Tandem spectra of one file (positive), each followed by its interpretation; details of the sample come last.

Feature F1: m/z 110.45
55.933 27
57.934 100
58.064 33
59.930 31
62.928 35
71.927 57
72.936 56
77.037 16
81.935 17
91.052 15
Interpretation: Formula: undetermined. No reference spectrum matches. tR 26.8 min.

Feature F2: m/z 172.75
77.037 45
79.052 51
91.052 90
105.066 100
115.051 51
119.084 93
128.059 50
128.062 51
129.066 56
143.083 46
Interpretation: Formula: undetermined. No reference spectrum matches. tR 26.8 min.

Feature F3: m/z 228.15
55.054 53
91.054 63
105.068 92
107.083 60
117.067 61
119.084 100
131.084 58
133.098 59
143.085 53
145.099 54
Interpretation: Small ions: 55.054 C4H7+. Formula: undetermined. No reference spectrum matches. tR 26.8 min.

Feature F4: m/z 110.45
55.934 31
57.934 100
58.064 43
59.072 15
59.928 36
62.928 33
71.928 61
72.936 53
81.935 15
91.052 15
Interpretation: Formula: undetermined. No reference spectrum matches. tR 26.8 min.

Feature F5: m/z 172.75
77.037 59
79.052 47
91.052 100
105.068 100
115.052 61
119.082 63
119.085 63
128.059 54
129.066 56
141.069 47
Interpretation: Formula: undetermined. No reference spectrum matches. tR 26.8 min.

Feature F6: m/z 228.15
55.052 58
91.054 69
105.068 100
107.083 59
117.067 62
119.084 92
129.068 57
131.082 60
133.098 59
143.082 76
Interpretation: Formula: undetermined. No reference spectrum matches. tR 26.8 min.

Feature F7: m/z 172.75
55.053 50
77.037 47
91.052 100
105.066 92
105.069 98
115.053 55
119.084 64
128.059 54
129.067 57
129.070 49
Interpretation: Formula: undetermined. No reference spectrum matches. tR 26.8 min.

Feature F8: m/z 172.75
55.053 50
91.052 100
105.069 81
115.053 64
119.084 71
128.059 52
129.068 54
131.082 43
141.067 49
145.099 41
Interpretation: Formula: undetermined. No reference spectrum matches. tR 26.8 min.

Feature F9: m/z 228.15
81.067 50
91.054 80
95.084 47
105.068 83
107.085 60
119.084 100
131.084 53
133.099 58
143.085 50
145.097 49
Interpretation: Formula: undetermined. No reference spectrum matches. tR 26.8 min.

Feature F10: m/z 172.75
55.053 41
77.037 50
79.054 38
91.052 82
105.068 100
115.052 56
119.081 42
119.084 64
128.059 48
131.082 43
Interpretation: Formula: undetermined. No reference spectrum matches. tR 26.8 min.

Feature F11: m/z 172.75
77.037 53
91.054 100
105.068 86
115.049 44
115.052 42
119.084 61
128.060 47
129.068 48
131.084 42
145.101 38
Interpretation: Formula: undetermined. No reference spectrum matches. tR 26.8 min.

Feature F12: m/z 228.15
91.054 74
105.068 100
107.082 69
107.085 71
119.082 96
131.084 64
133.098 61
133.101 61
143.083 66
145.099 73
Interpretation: Small ions: 107.082 C3H11N2O2+. Formula: undetermined. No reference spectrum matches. tR 26.8 min.

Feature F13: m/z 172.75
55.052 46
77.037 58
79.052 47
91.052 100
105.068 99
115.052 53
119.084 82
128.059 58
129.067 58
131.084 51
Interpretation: Formula: undetermined. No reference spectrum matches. tR 26.9 min.

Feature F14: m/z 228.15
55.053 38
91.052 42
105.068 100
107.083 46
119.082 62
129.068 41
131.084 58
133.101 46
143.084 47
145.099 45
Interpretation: Formula: undetermined. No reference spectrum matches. tR 26.9 min.

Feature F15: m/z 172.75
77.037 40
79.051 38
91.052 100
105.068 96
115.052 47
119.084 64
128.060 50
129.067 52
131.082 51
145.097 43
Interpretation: Formula: undetermined. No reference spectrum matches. tR 26.9 min.

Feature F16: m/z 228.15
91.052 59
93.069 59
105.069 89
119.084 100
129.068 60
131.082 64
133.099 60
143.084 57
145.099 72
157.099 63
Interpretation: Formula: undetermined. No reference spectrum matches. tR 26.9 min.

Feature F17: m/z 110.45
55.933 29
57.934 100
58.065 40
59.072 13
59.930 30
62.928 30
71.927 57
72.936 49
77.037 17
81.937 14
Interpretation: Formula: undetermined. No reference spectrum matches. tR 26.9 min.

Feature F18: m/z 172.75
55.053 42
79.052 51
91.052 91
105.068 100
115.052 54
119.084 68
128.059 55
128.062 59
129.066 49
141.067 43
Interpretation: Formula: undetermined. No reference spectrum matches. tR 26.9 min.

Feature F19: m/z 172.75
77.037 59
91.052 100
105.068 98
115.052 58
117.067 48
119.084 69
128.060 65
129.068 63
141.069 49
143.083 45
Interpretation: Formula: undetermined. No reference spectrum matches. tR 26.9 min.

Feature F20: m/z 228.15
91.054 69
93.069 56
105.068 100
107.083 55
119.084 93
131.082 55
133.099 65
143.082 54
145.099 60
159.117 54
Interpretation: Small ions: 159.117 C12H15+. Formula: undetermined. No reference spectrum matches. tR 26.9 min.

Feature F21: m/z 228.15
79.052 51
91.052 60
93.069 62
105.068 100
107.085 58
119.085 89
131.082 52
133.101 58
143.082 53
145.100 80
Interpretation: Formula: undetermined. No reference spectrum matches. tR 26.9 min.

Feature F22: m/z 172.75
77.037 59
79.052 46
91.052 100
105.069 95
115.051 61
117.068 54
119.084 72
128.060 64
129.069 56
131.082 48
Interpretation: Formula: undetermined. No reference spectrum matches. tR 26.9 min.

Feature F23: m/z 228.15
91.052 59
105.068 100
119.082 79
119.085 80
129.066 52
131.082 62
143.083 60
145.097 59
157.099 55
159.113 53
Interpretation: Formula: undetermined. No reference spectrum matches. tR 26.9 min.

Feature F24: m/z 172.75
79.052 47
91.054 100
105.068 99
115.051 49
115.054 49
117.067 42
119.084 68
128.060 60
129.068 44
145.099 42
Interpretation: Formula: undetermined. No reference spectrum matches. tR 26.9 min.

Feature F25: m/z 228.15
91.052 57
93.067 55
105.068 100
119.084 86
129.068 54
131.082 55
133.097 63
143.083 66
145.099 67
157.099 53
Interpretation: Formula: undetermined. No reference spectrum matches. tR 26.9 min.

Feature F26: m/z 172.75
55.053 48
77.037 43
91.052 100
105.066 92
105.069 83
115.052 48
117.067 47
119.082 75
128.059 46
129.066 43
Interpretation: Formula: undetermined. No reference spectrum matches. tR 26.9 min.

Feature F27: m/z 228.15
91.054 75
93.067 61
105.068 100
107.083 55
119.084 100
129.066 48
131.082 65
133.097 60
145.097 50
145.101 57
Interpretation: Formula: undetermined. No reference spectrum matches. tR 26.9 min.

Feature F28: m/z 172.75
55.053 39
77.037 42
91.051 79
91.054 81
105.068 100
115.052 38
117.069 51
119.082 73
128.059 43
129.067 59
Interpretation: Formula: undetermined. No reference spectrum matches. tR 26.9 min.

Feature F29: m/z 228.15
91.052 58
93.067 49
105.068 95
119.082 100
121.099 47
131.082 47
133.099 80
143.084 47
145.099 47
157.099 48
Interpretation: Formula: undetermined. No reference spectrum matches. tR 26.9 min.

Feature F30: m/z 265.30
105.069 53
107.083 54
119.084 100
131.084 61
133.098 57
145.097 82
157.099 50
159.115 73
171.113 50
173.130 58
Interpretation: Formula: undetermined. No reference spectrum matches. tR 26.9 min.

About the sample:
Organism listed for the study: Water
Material: river water passive sampler extract
Method: in-house method, reversed-phase LC-HRMS
